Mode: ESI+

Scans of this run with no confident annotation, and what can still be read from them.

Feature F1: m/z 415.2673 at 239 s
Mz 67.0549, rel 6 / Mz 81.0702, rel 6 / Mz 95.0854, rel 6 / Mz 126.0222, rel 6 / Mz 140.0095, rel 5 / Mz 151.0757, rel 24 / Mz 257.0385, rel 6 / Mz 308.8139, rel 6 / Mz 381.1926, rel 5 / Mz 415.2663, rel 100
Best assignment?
By mass alone: 95.0854 C7H11+, 81.0702 C6H9+, 67.0549 C5H7+.

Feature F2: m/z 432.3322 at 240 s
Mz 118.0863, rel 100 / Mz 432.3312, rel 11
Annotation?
Ion formula probably C23H46NO6+. The call may need more than this one scan. Confidence 0.56.

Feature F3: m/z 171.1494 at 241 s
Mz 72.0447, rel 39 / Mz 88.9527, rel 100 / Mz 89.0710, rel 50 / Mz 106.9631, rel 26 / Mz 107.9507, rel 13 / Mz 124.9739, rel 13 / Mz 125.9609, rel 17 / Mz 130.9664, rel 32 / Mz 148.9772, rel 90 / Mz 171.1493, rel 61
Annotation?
Ion C9H19N2O+, likely [M+H]+ of C9H18N2O; structure open. Some main peaks are unassigned, so the spectrum may be mixed.

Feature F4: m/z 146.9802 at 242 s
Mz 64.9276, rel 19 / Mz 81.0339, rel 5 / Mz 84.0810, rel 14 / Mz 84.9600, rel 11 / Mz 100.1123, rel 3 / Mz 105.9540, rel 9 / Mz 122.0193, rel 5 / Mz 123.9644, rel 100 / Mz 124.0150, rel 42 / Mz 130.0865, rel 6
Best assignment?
Reads as inorganic or metal-containing ion. A better scan would help confirm this. Confidence 0.78.

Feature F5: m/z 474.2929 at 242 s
Mz 81.0703, rel 6, annotation C6H9+ / Mz 86.0968, rel 23, annotation C5H12N+ / Mz 89.0597, rel 6 / Mz 110.0712, rel 63, annotation C5H8N3+ / Mz 156.0768, rel 25, annotation C6H10N3O2+ / Mz 279.2388, rel 6 / Mz 321.9370, rel 5 / Mz 393.7039, rel 6 / Mz 428.2899, rel 22, annotation C25H38N3O3+ loss of CH2O2 / Mz 474.2968, rel 100, annotation precursor
Identity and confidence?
Ion formula probably C26H40N3O5+. A better scan would help confirm this. Confidence 0.81.

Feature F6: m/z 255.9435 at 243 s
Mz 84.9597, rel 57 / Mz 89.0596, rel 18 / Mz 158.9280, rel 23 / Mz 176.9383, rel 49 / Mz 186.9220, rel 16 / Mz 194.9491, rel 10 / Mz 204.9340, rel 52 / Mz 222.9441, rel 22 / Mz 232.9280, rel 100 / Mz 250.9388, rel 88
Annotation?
Reads as inorganic or metal-containing ion. Confidence 0.80.

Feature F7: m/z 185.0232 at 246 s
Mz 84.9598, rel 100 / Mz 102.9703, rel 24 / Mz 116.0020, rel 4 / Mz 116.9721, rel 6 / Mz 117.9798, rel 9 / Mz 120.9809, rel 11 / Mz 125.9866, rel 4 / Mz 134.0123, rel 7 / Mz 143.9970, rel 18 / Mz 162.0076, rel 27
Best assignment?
Probably not a sample metabolite as such: calcium adduct ion, CaC5H9N2O3+. Confidence 0.93.

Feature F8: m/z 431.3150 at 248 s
Mz 95.0857, rel 16, annotation C7H11+ / Mz 107.0859, rel 12, annotation C8H11+ / Mz 109.1013, rel 12, annotation C8H13+ / Mz 118.0863, rel 100 / Mz 121.1008, rel 10, annotation C9H13+ / Mz 133.1015, rel 10, annotation C10H13+ / Mz 141.0912, rel 11, annotation C8H13O2+ / Mz 159.1174, rel 15, annotation C12H15+ / Mz 211.1483, rel 14, annotation C16H19+ / Mz 395.2953, rel 36, annotation C27H39O2+ loss of 2 H2O
Which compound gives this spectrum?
Ion C27H43O4+, likely [M+H]+ of C27H42O4; structure open. Confidence 0.70.

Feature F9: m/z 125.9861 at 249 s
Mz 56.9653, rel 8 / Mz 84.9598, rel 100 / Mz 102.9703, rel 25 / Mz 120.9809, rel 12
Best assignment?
Probably not a sample metabolite as such: calcium adduct ion, CaC3H4NO2+. Confidence 0.65.

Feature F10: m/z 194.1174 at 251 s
Mz 58.0656, rel 14, annotation C3H8N+ loss of C8H8O2 / Mz 89.0599, rel 2 / Mz 107.0491, rel 2, annotation C7H7O+ loss of C4H9NO / Mz 135.0440, rel 54, annotation C8H7O2+ loss of C3H9N / Mz 136.0476, rel 2 / Mz 194.1176, rel 100, annotation precursor
Identity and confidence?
[M]+ of C11H16NO2; best candidate, uncertain: (4-carboxyphenyl)methyl-trimethylazanium, C[N+](C)(C)Cc1ccc(C(=O)O)cc1. Confidence 0.58.
Chance of each structure for C11H16NO2 [M]+: (4-carboxyphenyl)methyl-trimethylazanium, C[N+](C)(C)Cc1ccc(C(=O)O)cc1, p=0.58; (3-carboxyphenyl)methyl-trimethylazanium, C[N+](C)(C)Cc1cccc(C(=O)O)c1, p=0.06; not listed, p=0.36

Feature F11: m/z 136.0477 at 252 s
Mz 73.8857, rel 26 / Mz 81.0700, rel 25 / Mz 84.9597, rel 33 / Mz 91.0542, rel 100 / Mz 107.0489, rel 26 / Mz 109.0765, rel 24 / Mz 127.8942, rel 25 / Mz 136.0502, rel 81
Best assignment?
The ion is C4H7N3NaO+. Another ion of the same compound would help confirm this.

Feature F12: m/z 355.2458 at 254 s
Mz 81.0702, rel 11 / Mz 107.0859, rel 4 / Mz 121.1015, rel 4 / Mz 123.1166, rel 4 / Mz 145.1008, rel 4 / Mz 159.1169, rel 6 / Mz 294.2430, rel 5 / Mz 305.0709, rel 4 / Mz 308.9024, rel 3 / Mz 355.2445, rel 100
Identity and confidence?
By mass alone: 159.1169 C12H15+, 145.1008 C11H13+, 123.1166 C9H15+, 121.1015 C9H13+, 107.0859 C8H11+, 81.0702 C6H9+.

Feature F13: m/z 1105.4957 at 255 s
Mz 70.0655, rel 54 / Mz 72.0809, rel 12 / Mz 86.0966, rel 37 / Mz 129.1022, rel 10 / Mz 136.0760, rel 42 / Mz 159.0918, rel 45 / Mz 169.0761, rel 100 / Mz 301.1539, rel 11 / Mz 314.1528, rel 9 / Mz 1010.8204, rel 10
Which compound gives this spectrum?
By mass alone: 159.0918 C10H11N2+, 136.0760 C8H10NO+, 86.0966 C5H12N+, 72.0809 C4H10N+, 70.0655 C4H8N+. Often a marker: 159.0918 (tryptophan immonium), 136.0760 (tyrosine immonium), 86.0966 (leucine or isoleucine immonium); isomers are possible.

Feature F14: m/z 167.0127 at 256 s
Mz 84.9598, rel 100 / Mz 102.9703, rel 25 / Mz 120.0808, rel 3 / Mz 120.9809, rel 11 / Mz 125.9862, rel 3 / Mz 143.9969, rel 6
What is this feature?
Reads as inorganic or metal-containing ion. Confidence 0.80.

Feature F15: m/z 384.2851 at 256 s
Mz 74.0716, rel 100 / Mz 130.8727, rel 6 / Mz 138.0824, rel 6 / Mz 140.0688, rel 6 / Mz 155.1076, rel 7, annotation C9H15O2+ / Mz 293.2115, rel 30, annotation C18H29O3+ loss of C2H9N3O / Mz 384.2854, rel 98, annotation precursor
Annotation?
Ion C20H38N3O4+, likely [M+H]+ of C20H37N3O4; structure open. Confidence 0.70.

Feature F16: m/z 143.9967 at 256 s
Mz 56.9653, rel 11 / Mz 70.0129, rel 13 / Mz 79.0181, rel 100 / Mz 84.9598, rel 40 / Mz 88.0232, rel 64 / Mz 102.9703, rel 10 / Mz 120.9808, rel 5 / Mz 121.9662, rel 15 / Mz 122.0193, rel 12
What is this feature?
Reads as inorganic or metal-containing ion. A better scan would help confirm this. Confidence 0.78.

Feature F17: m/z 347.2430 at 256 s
Mz 67.0546, rel 13, annotation C5H7+ / Mz 81.0701, rel 22, annotation C6H9+ / Mz 93.0699, rel 15, annotation C7H9+ / Mz 95.0856, rel 16, annotation C7H11+ / Mz 107.0858, rel 16, annotation C8H11+ / Mz 121.1013, rel 13, annotation C9H13+ / Mz 133.1008, rel 21, annotation C10H13+ / Mz 257.1913, rel 13, annotation C18H25O+ loss of H10O5 / Mz 275.2004, rel 63, annotation C18H27O2+ loss of H8O4 / Mz 293.2105, rel 100, annotation C18H29O3+ loss of 3 H2O
Annotation?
Ion C18H35O6+, likely [M+H]+ of C18H34O6; structure open. Likely class: Fatty Acyls. Confidence 0.99.
Chance of each structure for C18H34O6 [M+H]+: Phloionic acid, O=C(O)CCCCCCCC(O)C(O)CCCCCCCC(=O)O, p=0.30; not listed, p=0.70

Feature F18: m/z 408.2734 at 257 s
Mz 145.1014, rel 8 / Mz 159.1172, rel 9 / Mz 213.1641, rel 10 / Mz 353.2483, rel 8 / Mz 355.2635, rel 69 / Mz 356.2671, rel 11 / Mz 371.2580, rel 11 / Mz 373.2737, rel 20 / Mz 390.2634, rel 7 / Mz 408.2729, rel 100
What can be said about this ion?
Neutral losses: H2O to 390.2634. By mass alone: 159.1172 C12H15+, 145.1014 C11H13+.

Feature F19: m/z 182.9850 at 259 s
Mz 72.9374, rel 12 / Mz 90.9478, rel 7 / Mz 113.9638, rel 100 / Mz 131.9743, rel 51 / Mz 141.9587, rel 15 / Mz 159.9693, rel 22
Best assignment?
Reads as inorganic or metal-containing ion. Confidence 0.80.

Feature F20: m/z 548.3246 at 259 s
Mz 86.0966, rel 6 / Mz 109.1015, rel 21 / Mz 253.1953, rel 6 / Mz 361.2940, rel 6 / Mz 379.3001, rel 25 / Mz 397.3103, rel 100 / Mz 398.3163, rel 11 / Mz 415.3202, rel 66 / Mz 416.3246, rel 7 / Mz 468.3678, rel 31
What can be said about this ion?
The ion is C27H50NO8S+.

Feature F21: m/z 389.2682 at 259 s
Mz 93.0702, rel 17, annotation C7H9+ / Mz 109.1015, rel 11, annotation C8H13+ / Mz 145.1014, rel 12, annotation C11H13+ / Mz 157.1009, rel 11, annotation C12H13+ / Mz 159.1167, rel 20, annotation C12H15+ / Mz 211.1486, rel 19, annotation C16H19+ loss of C8H18O4 / Mz 335.2385, rel 35, annotation C24H31O+ loss of 3 H2O / Mz 353.2480, rel 100, annotation C24H33O2+ loss of 2 H2O / Mz 371.2586, rel 81, annotation C24H35O3+ loss of H2O / Mz 389.2707, rel 35, annotation precursor
Best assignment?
[M+H-2H2O]+ of C24H40O6; probably CC(CCC(=O)O)C1CCC2C3C(O)C(O)C4CC(O)CCC4(C)C3CC(O)C12C or a near isomer. Likely class: Steroids and steroid derivatives. Confidence 0.80.
Chance of each structure: 3beta,7alpha,12alpha-Trihydroxychol-5-en-24-oic Acid, CC(CCC(=O)O)C1CCC2C3C(O)C=C4CC(O)CCC4(C)C3CC(O)C12C as [M+H-H2O]+, p=0.11; CC(CCC(=O)O)C1CCC2C3C(O)C(O)C4CC(O)CCC4(C)C3CC(O)C12C as [M+H-2H2O]+, p=0.05; CC(CCC(=O)O)C1CCC2C3C(=O)C(O)C4CC(O)CCC4(C)C3CCC12C as [M+H-H2O]+, p=0.04; not listed, p=0.80

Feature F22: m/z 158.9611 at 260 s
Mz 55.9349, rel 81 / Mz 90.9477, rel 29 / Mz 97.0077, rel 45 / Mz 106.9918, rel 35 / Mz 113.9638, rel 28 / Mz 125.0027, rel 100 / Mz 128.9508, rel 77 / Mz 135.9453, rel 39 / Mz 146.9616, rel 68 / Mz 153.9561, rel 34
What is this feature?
Reads as inorganic or metal-containing ion. Confidence 0.80.

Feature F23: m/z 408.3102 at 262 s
Mz 80.9480, rel 9 / Mz 81.0700, rel 7, annotation C6H9+ / Mz 105.0703, rel 11, annotation C8H9+ / Mz 107.0856, rel 8, annotation C8H11+ / Mz 145.1011, rel 8, annotation C11H13+ / Mz 199.1478, rel 8, annotation C15H19+ / Mz 353.2474, rel 22 / Mz 355.2633, rel 100, annotation C24H35O2+ loss of 2 H2O + NH3 / Mz 371.2565, rel 19 / Mz 373.2742, rel 19, annotation C24H37O3+ loss of H2O + NH3
Best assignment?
Ion C24H42NO4+, likely [M+NH4]+ of C24H38O4; structure open. Likely class: Steroids and steroid derivatives. Confidence 0.82.
Chance of each structure for C24H38O4 [M+NH4]+: 3a,7k-chenodeoxy-cholic-acid, CC(CCC(=O)O)C1CCC2C3C(=O)CC4CC(O)CCC4(C)C3CCC12C, p=0.23; 7alpha-hydroxy-3-oxo-5beta-cholan-24-oate, CC(CCC(=O)O)C1CCC2C3C(O)CC4CC(=O)CCC4(C)C3CCC12C, p=0.15; CC(CCC(=O)O)C1CCC2C3CC(=O)C4CC(O)CCC4(C)C3CCC12C, p=0.11; not listed, p=0.51

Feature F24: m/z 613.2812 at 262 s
Mz 86.0965, rel 23, annotation C5H12N+ / Mz 126.0221, rel 41, annotation C2H8NO3S+ / Mz 180.1018, rel 36, annotation C10H14NO2+ / Mz 208.0640, rel 12, annotation C7H14NO4S+ / Mz 209.1326, rel 9 / Mz 319.2428, rel 29 / Mz 337.2529, rel 44 / Mz 462.2680, rel 100, annotation C22H40NO9+ loss of C4H9NOS2 / Mz 480.2747, rel 26 / Mz 498.2841, rel 10
Which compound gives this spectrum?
[M+NH4]+ of C26H45NO10S2; a weak lead is 3-Sulfocholyltaurine, CC(CCC(=O)NCCS(=O)(=O)O)C1CCC2C3C(O)CC4CC(OS(=O)(=O)O)CCC4(C)C3CC(O)C12C or something close to it. Likely class: Steroids and steroid derivatives. Confidence 0.52.
Chance of each structure for C26H45NO10S2 [M+NH4]+: 3-Sulfocholyltaurine, CC(CCC(=O)NCCS(=O)(=O)O)C1CCC2C3C(O)CC4CC(OS(=O)(=O)O)CCC4(C)C3CC(O)C12C, p=0.28; CC(CCC(=O)NCCS(=O)(=O)O)C1CCC2C3C(OS(=O)(=O)O)CC4CC(O)CCC4(C)C3CC(O)C12C, p=0.14; CC(CCC(=O)NCCS(=O)(=O)O)C1CCC2C3C(O)CC4CC(O)CCC4(C)C3CC(OS(=O)(=O)O)C12C (in silico), p=0.03; not listed, p=0.55

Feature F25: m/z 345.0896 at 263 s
Mz 228.0480, rel 100, annotation C13H10NOS+ loss of C4H7NO3 / Mz 229.0516, rel 8 / Mz 274.0533, rel 21, annotation C14H12NO3S+ loss of C3H5NO / Mz 345.0911, rel 16, annotation precursor
Which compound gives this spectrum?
Ion C17H17N2O4S+, likely [M+H]+ of C17H16N2O4S; structure open. A better scan would help confirm this. Confidence 0.75.

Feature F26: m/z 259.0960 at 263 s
Mz 119.0493, rel 3 / Mz 121.0648, rel 54, annotation C8H9O+ loss of C7H6O3 / Mz 137.0598, rel 13, annotation C8H9O2+ loss of C7H6O2 / Mz 149.0598, rel 100, annotation C9H9O2+ loss of C6H6O2 / Mz 150.0635, rel 3 / Mz 165.0549, rel 20, annotation C9H9O3+ loss of C6H6O / Mz 213.0908, rel 8, annotation C14H13O2+ loss of CH2O2 / Mz 241.0850, rel 4 / Mz 259.0957, rel 6, annotation precursor
Best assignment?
[M+H]+ of C15H14O4; best candidate, uncertain: O-Desmethylangolensin, CC(C(=O)c1ccc(O)cc1O)c1ccc(O)cc1. Likely class: Stilbenes. Confidence 0.54.
Chance of each structure for C15H14O4 [M+H]+: O-Desmethylangolensin, CC(C(=O)c1ccc(O)cc1O)c1ccc(O)cc1, p=0.54; not listed, p=0.46

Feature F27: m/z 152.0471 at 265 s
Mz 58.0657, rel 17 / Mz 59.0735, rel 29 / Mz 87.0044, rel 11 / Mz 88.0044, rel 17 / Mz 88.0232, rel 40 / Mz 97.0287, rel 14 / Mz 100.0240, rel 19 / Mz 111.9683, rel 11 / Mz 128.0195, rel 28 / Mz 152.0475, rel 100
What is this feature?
Ion formula probably C6H11KNO+. Another ion of the same compound would help confirm this.

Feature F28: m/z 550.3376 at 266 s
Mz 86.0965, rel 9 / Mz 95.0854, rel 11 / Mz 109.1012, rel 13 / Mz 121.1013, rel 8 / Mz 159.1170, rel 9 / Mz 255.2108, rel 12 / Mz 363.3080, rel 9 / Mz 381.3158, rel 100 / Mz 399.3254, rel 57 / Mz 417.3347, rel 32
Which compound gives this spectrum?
Ion C27H52NO8S+, likely [M+NH4]+ of C27H48O8S; structure open.

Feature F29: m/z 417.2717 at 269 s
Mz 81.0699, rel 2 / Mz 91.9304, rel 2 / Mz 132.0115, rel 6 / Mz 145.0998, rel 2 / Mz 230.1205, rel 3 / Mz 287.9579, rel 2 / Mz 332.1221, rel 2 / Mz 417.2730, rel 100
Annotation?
The ion is C22H38N2NaO4+. Another ion of the same compound would help confirm this.

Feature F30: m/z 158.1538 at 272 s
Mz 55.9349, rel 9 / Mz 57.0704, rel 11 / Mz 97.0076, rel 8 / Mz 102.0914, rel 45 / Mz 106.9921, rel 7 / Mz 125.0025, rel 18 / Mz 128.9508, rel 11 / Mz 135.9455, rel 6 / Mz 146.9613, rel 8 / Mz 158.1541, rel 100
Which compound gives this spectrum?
Ion C9H20NO+, likely [M+H]+ of C9H19NO; structure open.

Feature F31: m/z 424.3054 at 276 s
Mz 235.1486, rel 15 / Mz 245.1534, rel 16 / Mz 253.1585, rel 15 / Mz 271.1693, rel 31 / Mz 317.2263, rel 19 / Mz 335.2368, rel 52, annotation C24H31O+ loss of H11NO4 / Mz 353.2478, rel 100, annotation C24H33O2+ loss of H9NO3 / Mz 354.2516, rel 14 / Mz 371.2583, rel 42, annotation C24H35O3+ loss of 2 H2O + NH3 / Mz 389.2686, rel 20, annotation C24H37O4+ loss of H2O + NH3
Best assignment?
[M+NH4]+ of C24H38O5; best candidate, uncertain: 7-Ketodeoxycholic acid, CC(CCC(=O)O)C1CCC2C3C(=O)CC4CC(O)CCC4(C)C3CC(O)C12C. Likely class: Steroids and steroid derivatives. Confidence 0.67.
Chance of each structure for C24H38O5 [M+NH4]+: 7-Ketodeoxycholic acid, CC(CCC(=O)O)C1CCC2C3C(=O)CC4CC(O)CCC4(C)C3CC(O)C12C, p=0.67; not listed, p=0.33

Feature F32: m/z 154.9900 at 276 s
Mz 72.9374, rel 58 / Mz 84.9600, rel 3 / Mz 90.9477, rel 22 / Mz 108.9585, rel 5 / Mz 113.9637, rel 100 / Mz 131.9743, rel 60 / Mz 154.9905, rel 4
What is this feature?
Reads as inorganic or metal-containing ion. Confidence 0.80.

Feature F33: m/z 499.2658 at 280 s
Mz 59.0495, rel 30, annotation C3H7O+ / Mz 90.9767, rel 66 / Mz 159.1168, rel 38, annotation C12H15+ / Mz 161.1329, rel 14, annotation C12H17+ / Mz 355.2625, rel 13 / Mz 417.2375, rel 28 / Mz 431.2762, rel 94 / Mz 435.2498, rel 26, annotation C26H36NaO4+ loss of CH2O2 + H2O / Mz 453.2604, rel 100, annotation C26H38NaO5+ loss of CH2O2 / Mz 464.2850, rel 17
What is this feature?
Ion formula probably C27H40NaO7+. Confidence 0.74.

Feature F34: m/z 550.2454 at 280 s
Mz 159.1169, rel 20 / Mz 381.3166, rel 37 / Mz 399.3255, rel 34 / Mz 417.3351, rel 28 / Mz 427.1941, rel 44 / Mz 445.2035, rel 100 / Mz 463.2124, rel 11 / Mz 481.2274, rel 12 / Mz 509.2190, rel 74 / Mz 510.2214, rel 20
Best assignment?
By mass alone: 159.1169 C12H15+.
